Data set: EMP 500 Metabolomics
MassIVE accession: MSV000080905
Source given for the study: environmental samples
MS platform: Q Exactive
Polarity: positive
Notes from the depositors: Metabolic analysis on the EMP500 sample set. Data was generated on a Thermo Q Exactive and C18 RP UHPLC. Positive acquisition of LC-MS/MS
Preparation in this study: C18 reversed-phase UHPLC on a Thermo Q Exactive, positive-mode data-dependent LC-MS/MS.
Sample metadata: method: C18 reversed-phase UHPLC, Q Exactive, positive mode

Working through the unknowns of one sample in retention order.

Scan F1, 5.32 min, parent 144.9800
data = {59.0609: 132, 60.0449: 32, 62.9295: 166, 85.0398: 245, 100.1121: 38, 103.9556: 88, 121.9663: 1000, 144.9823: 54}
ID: Reads as inorganic or metal-containing ion. A better scan would help confirm this. Confidence 0.72.

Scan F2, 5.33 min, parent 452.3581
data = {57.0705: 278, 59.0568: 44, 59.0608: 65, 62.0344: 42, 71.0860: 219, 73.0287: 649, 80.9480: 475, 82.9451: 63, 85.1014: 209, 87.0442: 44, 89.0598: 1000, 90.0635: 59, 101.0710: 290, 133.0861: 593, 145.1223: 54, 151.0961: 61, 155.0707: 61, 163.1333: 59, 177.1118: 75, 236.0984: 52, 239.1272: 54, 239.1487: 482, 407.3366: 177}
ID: C23H50NO7+; most likely C23H46O7 as [M+NH4]+. No structure assigned. Class: Carboxylic acids and derivatives. Confidence 0.85.
Ranked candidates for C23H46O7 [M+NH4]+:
9% CCCCCCCCCCCCOCCOCCOCCOCCOCCOC=O (in silico)
7% C=CCCCCCCCCCOCCOCCOCCOCCOCCOCCO
84% not listed
Fragment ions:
57.0705 C4H9+
71.0860 C5H11+
73.0287 C3H5O2+
85.1014 C6H13+
87.0442 C4H7O2+
89.0598 C4H9O2+
133.0861 C6H13O3+
145.1223 C8H17O2+
151.0961 C6H15O4+
155.0707 C8H11O3+
163.1333 C8H19O3+
177.1118 C8H17O4+
239.1272 C13H19O4+
239.1487 C10H23O6+
407.3366 C22H47O6+ (CH3NO lost)

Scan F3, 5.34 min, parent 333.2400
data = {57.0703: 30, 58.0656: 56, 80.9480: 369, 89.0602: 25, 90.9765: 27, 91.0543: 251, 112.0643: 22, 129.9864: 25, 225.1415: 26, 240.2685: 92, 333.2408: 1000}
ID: Tentative composition C21H33O3+. A better scan would help confirm this.

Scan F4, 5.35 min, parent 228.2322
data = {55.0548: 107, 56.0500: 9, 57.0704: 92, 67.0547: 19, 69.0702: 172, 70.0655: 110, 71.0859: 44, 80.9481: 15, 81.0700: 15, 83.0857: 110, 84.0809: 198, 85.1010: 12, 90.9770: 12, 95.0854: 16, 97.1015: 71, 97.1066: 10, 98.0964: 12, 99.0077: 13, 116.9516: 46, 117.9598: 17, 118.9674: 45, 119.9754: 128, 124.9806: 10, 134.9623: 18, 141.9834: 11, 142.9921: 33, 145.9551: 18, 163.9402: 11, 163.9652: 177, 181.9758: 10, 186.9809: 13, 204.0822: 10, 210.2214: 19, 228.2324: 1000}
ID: C14H30NO+; most likely C14H29NO as [M+H]+. No structure assigned. Confidence 0.89.
Fragment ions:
55.0548 C4H7+
56.0500 C3H6N+
57.0704 C4H9+
67.0547 C5H7+
69.0702 C5H9+
70.0655 C4H8N+
71.0859 C5H11+
81.0700 C6H9+
83.0857 C6H11+
84.0809 C5H10N+
85.1010 C6H13+
95.0854 C7H11+
97.1015 C7H13+
98.0964 C6H12N+
210.2214 C14H28N+ (H2O lost)
228.2324 C14H30NO+ (precursor)

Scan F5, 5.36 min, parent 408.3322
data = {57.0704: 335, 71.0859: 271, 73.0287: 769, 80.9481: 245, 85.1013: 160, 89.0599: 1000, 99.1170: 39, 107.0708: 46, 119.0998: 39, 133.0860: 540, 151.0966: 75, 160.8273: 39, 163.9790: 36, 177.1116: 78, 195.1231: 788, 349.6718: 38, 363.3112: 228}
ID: [M+NH4]+ of C21H42O6; probably 2-[2-[2-(2-dodecoxyethoxy)ethoxy]ethoxy]ethyl formate, CCCCCCCCCCCCOCCOCCOCCOCCOC=O or a near isomer. Confidence 0.70.
Ranked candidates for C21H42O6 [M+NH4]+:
70% 2-[2-[2-(2-dodecoxyethoxy)ethoxy]ethoxy]ethyl formate, CCCCCCCCCCCCOCCOCCOCCOCCOC=O
30% not listed
Fragment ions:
57.0704 C4H9+
71.0859 C5H11+
73.0287 C3H5O2+
85.1013 C6H13+
107.0708 C4H11O3+
151.0966 C6H15O4+
195.1231 C8H19O5+
363.3112 C20H43O5+ (CH3NO lost)

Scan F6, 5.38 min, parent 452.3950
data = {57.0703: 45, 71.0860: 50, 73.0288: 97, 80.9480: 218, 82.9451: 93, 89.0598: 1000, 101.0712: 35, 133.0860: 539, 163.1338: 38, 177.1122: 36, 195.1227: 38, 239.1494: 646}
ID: [M+NH4]+ of C24H50O6; a weak lead is CCCCCCCCCCCCCCOCCOCCOCCOCCOCCO or something close to it. Class: Organooxygen compounds. Confidence 0.51.
Ranked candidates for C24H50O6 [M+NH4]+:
51% CCCCCCCCCCCCCCOCCOCCOCCOCCOCCO
49% not listed
Fragment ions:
57.0703 C4H9+
71.0860 C5H11+
73.0288 C3H5O2+
239.1494 C10H23O6+

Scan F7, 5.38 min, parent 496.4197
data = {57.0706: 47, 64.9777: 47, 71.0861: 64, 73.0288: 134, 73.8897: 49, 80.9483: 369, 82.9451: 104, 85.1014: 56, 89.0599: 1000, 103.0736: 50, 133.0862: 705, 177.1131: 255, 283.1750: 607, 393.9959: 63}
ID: C26H58NO7+; most likely C26H54O7 as [M+NH4]+. No structure assigned. Confidence 0.88.
Ranked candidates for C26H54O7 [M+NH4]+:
30% 3,6,9,12,15,18-Hexaoxadotriacontan-1-ol, CCCCCCCCCCCCCCOCCOCCOCCOCCOCCOCCO
7% CCCCCCCCCCCCC(C)OCCOCCOCCOCCOCCOCCO (in silico)
63% not listed
Fragment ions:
57.0706 C4H9+
71.0861 C5H11+
73.0288 C3H5O2+
85.1014 C6H13+
283.1750 C12H27O7+

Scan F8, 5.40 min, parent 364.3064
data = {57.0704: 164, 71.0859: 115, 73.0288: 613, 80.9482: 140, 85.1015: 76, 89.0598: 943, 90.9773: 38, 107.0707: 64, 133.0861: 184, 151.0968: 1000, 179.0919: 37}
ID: [M+NH4]+ of C19H38O5; probably 2-[2-(2-dodecoxyethoxy)ethoxy]ethyl formate, CCCCCCCCCCCCOCCOCCOCCOC=O or a near isomer. Class: Carboxylic acids and derivatives. Confidence 0.72.
Ranked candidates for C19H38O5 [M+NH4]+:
72% 2-[2-(2-dodecoxyethoxy)ethoxy]ethyl formate, CCCCCCCCCCCCOCCOCCOCCOC=O
28% not listed
Fragment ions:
57.0704 C4H9+
71.0859 C5H11+
73.0288 C3H5O2+
85.1015 C6H13+
107.0707 C4H11O3+
151.0968 C6H15O4+

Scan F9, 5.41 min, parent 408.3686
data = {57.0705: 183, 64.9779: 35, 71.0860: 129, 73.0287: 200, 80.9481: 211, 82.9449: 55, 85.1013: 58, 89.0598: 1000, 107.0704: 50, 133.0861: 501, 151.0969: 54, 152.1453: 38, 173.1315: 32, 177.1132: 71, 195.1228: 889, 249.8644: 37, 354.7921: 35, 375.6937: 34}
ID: [M+NH4]+ of C22H46O5; a weak lead is 2-[2-[2-(2-tetradecoxyethoxy)ethoxy]ethoxy]ethanol, CCCCCCCCCCCCCCOCCOCCOCCOCCO or something close to it. Confidence 0.62.
Ranked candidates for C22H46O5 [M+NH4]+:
62% 2-[2-[2-(2-tetradecoxyethoxy)ethoxy]ethoxy]ethanol, CCCCCCCCCCCCCCOCCOCCOCCOCCO
38% not listed
Fragment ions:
57.0705 C4H9+
71.0860 C5H11+
73.0287 C3H5O2+
85.1013 C6H13+
107.0704 C4H11O3+
151.0969 C6H15O4+
195.1228 C8H19O5+

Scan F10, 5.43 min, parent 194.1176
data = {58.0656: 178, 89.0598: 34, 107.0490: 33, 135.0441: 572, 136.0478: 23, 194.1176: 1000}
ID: C11H16NO2+; most likely C11H16NO2 as [M]+. No structure assigned. Confidence 0.88.
Ranked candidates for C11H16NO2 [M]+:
57% (4-carboxyphenyl)methyl-trimethylazanium, C[N+](C)(C)Cc1ccc(C(=O)O)cc1
6% (3-carboxyphenyl)methyl-trimethylazanium, C[N+](C)(C)Cc1cccc(C(=O)O)c1
37% not listed
Fragment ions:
58.0656 C3H8N+
107.0490 C7H7O+ (C4H9NO lost)
135.0441 C8H7O2+ (C3H9N lost)
194.1176 C11H16NO2+ (precursor)

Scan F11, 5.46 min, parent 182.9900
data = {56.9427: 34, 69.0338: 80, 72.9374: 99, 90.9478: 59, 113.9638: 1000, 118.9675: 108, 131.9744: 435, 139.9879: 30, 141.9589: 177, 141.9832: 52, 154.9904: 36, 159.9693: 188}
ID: Reads as inorganic or metal-containing ion. A better scan would help confirm this. Confidence 0.77.

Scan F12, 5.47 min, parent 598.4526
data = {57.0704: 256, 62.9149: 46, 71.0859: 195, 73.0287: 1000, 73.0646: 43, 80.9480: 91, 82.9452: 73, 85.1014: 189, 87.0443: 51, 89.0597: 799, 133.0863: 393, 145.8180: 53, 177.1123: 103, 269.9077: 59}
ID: Tentative composition C30H64NO10+. Confidence 0.60.
Ranked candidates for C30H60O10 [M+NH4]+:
16% CCCCCCCCCCCCCC(=O)OCCOCCOCCOCCOCCOCCOCCOCCO
3% CCCCCCCCCCCCOCCOCCOCCOCCOCCOCCOCCOCCOC(C)=O
81% not listed
Fragment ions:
57.0704 C4H9+
71.0859 C5H11+
73.0287 C3H5O2+
73.0646 C4H9O+
85.1014 C6H13+
87.0443 C4H7O2+
89.0597 C4H9O2+
133.0863 C6H13O3+
177.1123 C8H17O4+

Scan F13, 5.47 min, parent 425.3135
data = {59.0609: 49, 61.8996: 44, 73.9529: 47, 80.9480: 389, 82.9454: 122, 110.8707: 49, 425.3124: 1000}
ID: Composition C25H42N2NaO2+; not identified further. Another ion of the same compound would help confirm this.

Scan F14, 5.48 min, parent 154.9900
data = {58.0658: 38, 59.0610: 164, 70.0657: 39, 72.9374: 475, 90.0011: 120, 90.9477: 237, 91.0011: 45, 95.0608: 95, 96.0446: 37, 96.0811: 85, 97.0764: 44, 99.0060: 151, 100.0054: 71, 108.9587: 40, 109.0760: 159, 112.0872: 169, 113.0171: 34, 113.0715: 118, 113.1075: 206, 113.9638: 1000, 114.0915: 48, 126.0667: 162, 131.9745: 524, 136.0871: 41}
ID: Reads as iron adduct ion (FeC4H7N2O+). Confidence 0.90.

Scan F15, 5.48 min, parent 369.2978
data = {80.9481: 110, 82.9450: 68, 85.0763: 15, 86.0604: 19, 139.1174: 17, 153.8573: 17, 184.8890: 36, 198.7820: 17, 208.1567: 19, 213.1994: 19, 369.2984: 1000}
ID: Composition C20H42NaO4+; not identified further. Another ion of the same compound would help confirm this.
